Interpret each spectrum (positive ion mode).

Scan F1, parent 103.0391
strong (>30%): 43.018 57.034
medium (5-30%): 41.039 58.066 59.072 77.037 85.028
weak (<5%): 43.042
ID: Neutral losses: CH2O2 to 57.034, C2H4O2 to 43.018. Fragments: 85.028 C4H5O2+, 57.034 C3H5O+, 43.018 C2H3O+, 41.039 C3H5+. [M+H]+ of C4H6O3; best candidate, uncertain: Acetoacetic acid, CC(=O)CC(=O)O. Confidence 0.60.
Chance of each structure for C4H6O3 [M+H]+: 60% Acetoacetic acid, CC(=O)CC(=O)O | 40% other

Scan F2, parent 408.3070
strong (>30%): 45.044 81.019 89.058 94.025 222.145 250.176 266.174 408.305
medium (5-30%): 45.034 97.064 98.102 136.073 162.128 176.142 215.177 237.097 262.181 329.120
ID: Low-mass fragments fit 162.128 C11H16N+, 89.058 C4H9O2+, 45.034 C2H5O+. Often a marker: 89.058 (polyethylene glycol unit); isomers are possible. No formula scored well. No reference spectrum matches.

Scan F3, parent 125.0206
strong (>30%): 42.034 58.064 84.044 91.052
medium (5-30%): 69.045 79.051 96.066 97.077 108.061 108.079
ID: No formula scored well. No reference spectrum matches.

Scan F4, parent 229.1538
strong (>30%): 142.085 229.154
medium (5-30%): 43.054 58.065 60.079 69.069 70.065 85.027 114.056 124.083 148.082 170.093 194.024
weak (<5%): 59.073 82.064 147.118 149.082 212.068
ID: [M]+ of C11H21N2O3; best candidate, uncertain: Tmap, CC(C(=O)N1CCCC1C(=O)[O-])[N+](C)(C)C. Class: Carboxylic acids and derivatives. This scan alone may not settle the call. Confidence 0.64.
Chance of each structure for C11H20N2O3 [M]+: 64% Tmap, CC(C(=O)N1CCCC1C(=O)[O-])[N+](C)(C)C | 36% other

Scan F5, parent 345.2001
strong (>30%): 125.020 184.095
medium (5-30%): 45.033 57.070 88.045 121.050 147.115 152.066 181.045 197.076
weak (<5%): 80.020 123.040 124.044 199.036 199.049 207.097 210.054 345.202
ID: Low-mass fragments fit 57.070 C4H9+, 45.033 C2H5O+. No formula scored well. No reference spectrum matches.

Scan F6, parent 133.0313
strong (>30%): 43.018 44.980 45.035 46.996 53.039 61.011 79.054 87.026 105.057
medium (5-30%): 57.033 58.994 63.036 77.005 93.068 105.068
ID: Neutral losses: CH2O2 to 87.026. Ion formula probably C5H9O2S+. Confidence 0.82.
Chance of each structure for C5H8O2S [M+H]+: 12% 2,4-dimethyl-1,3-oxathiolan-5-one, CC1OC(=O)C(C)S1 | 4% THTC, O=C(O)C1CCCS1 | 84% other

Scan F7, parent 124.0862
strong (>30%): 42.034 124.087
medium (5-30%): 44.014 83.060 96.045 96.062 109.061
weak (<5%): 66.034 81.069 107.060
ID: C6H10N3+; most likely C6H9N3 as [M+H]+. No structure assigned. Confidence 0.89.
Chance of each structure for C6H9N3 [M+H]+: 43% 2,4,6-trimethyl-1,3,5-triazine, Cc1nc(C)nc(C)n1 | 10% 3,3'-Iminobispropanenitrile, N#CCCNCCC#N | 3% 2,5-dimethylpyrimidin-4-amine, Cc1ncc(C)c(N)n1 | 44% other

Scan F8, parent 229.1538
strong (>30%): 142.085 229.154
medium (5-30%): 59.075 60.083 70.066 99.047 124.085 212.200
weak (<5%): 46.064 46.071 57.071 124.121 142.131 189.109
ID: [M]+ of C11H21N2O3; best candidate, uncertain: Tmap, CC(C(=O)N1CCCC1C(=O)[O-])[N+](C)(C)C. Class: Carboxylic acids and derivatives. This scan alone may not settle the call. Confidence 0.65.
Chance of each structure for C11H20N2O3 [M]+: 65% Tmap, CC(C(=O)N1CCCC1C(=O)[O-])[N+](C)(C)C | 35% other

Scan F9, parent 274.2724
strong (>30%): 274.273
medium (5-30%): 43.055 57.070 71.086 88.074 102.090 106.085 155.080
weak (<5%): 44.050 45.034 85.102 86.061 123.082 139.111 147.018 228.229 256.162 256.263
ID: Neutral losses: H2O to 256.263, C2H6O to 228.229. Composition C16H36NO2+; not identified further. Confidence 1.00.
Chance of each structure: 30% Palmitic acid, CCCCCCCCCCCCCCCC(=O)O as [M+NH4]+ | 18% Lauryldiethanolamine, CCCCCCCCCCCCN(CCO)CCO as [M+H]+ | 52% other

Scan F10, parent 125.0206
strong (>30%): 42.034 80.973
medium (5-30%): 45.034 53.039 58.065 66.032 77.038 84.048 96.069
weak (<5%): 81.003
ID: Low-mass fragments fit 53.039 C4H5+, 45.034 C2H5O+. No formula scored well. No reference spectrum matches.

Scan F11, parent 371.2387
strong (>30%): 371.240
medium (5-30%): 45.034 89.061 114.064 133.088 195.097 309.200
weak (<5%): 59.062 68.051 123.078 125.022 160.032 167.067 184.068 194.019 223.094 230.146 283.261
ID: Low-mass fragments fit 89.061 C4H9O2+, 59.062 C2H7N2+, 45.034 C2H5O+. Often a marker: 89.061 (polyethylene glycol unit); isomers are possible. No formula scored well. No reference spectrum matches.

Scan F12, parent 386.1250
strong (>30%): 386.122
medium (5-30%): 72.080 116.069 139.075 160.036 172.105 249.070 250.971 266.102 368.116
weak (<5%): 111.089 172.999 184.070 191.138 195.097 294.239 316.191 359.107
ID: Neutral losses: H2O to 368.116. Low-mass fragments fit 116.069 C5H10NO2+, 72.080 C4H10N+. No formula scored well. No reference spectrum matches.

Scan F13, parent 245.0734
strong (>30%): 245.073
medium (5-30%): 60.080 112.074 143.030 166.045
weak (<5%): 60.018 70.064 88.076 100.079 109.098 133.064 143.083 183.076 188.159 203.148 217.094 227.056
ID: Low-mass fragments fit 88.076 C4H10NO+, 70.064 C4H8N+, 60.080 C3H10N+. Often a marker: 70.064 (proline immonium); isomers are possible. No formula scored well. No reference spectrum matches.

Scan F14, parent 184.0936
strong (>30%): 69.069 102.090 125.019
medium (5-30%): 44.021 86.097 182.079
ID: Peaks explained: 125.019 C4H6NaO3+, 102.090 C5H12NO+, 86.097 C5H12N+, 69.069 C5H9+. [M+Na]+ of C7H15NO3; best candidate, uncertain: Carnitine, C[N+](C)(C)CC(O)CC(=O)O. Confidence 0.69.
Chance of each structure for C7H16NO3 [M+Na]+: 69% Carnitine, C[N+](C)(C)CC(O)CC(=O)O | 31% other

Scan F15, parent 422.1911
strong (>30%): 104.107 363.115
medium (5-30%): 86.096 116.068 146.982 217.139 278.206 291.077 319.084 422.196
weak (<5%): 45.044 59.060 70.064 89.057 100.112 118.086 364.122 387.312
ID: Tentatively the lipid LPC 8:0;O (C16H34NO8P, [M+Na]+). Confidence 0.80.

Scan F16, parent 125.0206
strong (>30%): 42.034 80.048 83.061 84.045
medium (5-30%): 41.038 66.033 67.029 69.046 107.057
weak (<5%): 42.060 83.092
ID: Low-mass fragments fit 67.029 C3H3N2+, 41.038 C3H5+. No formula scored well. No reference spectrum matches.

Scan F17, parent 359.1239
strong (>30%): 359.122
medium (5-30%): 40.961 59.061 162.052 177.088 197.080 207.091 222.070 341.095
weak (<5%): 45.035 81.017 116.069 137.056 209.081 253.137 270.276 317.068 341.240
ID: Low-mass fragments fit 116.069 C5H10NO2+, 59.061 C2H7N2+, 45.035 C2H5O+. No formula scored well. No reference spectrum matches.

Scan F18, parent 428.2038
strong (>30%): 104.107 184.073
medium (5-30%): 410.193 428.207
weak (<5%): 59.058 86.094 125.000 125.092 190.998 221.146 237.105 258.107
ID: Fragment formulas: 410.193 C17H33NO8P+, 184.073 C5H15NO4P+, 104.107 C5H14NO+. Probably LPC 9:1;O2, C17H34NO9P, as [M+H]+. Confidence 0.76.

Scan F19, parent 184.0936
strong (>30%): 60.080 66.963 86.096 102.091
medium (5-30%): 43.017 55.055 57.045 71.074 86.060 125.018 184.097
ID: Ion formula probably C7H15NNaO3+. The call may need more than this one scan. Confidence 0.59.
Chance of each structure for C7H16NO3 [M+Na]+: 39% Carnitine, C[N+](C)(C)CC(O)CC(=O)O | 61% other

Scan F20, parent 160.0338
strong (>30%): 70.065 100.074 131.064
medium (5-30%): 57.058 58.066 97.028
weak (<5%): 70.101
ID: No formula scored well. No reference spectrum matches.

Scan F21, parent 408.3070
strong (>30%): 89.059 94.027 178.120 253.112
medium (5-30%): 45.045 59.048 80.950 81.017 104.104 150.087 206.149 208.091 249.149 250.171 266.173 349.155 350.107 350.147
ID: Low-mass fragments fit 89.059 C4H9O2+, 59.048 C3H7O+. Often a marker: 89.059 (polyethylene glycol unit); isomers are possible. No formula scored well. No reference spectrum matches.

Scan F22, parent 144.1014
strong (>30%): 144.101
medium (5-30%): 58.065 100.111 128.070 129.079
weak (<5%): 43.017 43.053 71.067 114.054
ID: Neutral losses: CO2 to 100.111. Ion formula probably C7H14NO2+. Confidence 0.89.

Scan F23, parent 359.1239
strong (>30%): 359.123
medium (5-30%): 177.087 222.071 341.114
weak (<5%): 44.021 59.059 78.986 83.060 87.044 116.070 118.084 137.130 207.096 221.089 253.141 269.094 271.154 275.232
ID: Neutral losses: H2O to 341.114. Low-mass fragments fit 116.070 C5H10NO2+, 87.044 C4H7O2+, 59.059 C2H7N2+. No formula scored well. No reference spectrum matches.

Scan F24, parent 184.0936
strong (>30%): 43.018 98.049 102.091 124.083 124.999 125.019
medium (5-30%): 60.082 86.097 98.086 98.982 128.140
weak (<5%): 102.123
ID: Ion formula probably C7H15NNaO3+. The call may need more than this one scan. Some main peaks are unassigned, so the spectrum may be mixed.

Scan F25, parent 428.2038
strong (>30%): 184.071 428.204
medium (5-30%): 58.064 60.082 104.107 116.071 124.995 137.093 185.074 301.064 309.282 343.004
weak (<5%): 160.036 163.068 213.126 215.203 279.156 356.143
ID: Probably LPC 9:1;O2, C17H34NO9P, as [M+H]+. Confidence 0.73.

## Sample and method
Organism: Homo sapiens
Mass spectrometer: 6545 Q-TOF LC/MS
Title: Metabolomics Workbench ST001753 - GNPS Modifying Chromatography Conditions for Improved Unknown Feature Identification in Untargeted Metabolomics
